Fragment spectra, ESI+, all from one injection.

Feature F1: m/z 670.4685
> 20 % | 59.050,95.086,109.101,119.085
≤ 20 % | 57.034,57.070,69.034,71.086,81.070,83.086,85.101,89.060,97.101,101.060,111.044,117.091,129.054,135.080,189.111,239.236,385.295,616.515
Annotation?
Ion C40H64NO7+, likely [M+NH4]+ of C40H60O7; structure open. This scan alone may not settle the call. Elutes at 9.5 min.
Peak assignments: 57.034: C3H5O+ | 57.070: C4H9+ | 59.050: C3H7O+ | 69.034: C4H5O+ | 71.086: C5H11+ | 81.070: C6H9+ | 83.086: C6H11+ | 85.101: C6H13+ | 95.086: C7H11+ | 97.101: C7H13+ | 101.060: C5H9O2+ | 109.101: C8H13+ | 111.044: C6H7O2+ | 119.085: C9H11+ | 129.054: C6H9O3+ | 135.080: C9H11O+ | 189.111: C9H17O4+ | 239.236: C16H31O+ | 385.295: C22H41O5+

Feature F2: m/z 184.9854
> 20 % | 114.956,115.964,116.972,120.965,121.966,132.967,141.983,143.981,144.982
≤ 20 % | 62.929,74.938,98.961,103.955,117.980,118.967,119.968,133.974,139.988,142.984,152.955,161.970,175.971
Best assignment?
Likely inorganic or metal-containing ion. Elutes at 9.5 min.

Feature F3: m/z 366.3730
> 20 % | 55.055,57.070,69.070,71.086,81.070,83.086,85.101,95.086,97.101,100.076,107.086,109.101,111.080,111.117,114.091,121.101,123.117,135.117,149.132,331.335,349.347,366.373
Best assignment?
Ion C24H48NO+, likely [M+H]+ of C24H47NO; structure open. Class: Fatty Acyls. Elutes at 9.5 min.
Peak assignments: 55.055: C4H7+ | 57.070: C4H9+ | 69.070: C5H9+ | 71.086: C5H11+ | 81.070: C6H9+ | 83.086: C6H11+ | 85.101: C6H13+ | 95.086: C7H11+ | 97.101: C7H13+ | 100.076: C5H10NO+ | 107.086: C8H11+ | 109.101: C8H13+ | 111.080: C7H11O+ | 111.117: C8H15+ | 114.091: C6H12NO+ | 121.101: C9H13+ | 123.117: C9H15+ | 135.117: C10H15+ | 149.132: C11H17+ | 331.335: C24H43+ loss of H2O + NH3 | 349.347: C24H45O+ loss of NH3 | 366.373: C24H48NO+ precursor

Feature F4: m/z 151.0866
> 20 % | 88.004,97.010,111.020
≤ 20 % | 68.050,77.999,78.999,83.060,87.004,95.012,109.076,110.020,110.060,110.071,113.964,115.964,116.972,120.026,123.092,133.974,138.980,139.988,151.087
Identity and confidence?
Best ion formula, uncertain: C8H11N2O+. Much of the strong signal is not assigned to this ion. Elutes at 9.6 min.

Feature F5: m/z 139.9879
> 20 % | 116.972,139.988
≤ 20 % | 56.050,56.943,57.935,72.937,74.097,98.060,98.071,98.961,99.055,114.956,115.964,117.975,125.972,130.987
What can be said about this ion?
Likely inorganic or metal-containing ion. This scan alone may not settle the call. Elutes at 9.5 min.

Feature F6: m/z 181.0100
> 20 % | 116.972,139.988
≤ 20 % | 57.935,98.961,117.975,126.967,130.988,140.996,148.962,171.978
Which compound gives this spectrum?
Likely inorganic or metal-containing ion. Elutes at 9.5 min.

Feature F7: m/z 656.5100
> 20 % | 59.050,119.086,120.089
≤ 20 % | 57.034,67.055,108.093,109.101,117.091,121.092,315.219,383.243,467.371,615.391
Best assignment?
Best ion formula, uncertain: C37H70NO8+. Elutes at 9.6 min.
Peak assignments: 57.034: C3H5O+ | 59.050: C3H7O+ | 117.091: C6H13O2+ | 119.086: C9H11+ | 383.243: C21H35O6+ | 467.371: C28H51O5+ loss of C9H19NO3

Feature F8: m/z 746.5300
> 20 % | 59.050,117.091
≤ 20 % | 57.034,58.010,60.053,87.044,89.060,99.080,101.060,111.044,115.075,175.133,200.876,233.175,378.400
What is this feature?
Formula candidates: C40H77NO9P+ 0.17. Small ions: 117.091 C6H13O2+, 115.075 C6H11O2+, 99.080 C6H11O+, 89.060 C4H9O2+, 87.044 C4H7O2+, 59.050 C3H7O+, 57.034 C3H5O+. Elutes at 9.5 min.

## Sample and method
Species: Mus musculus
Instrument: Q Exactive
Strain: C57BL/6N
Treatment: control (no sleep deprivation)
Method: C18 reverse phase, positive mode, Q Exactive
Material: serum
Extract: methanol-water (4:1)
Health: healthy
Study: ONR Primary - plasma
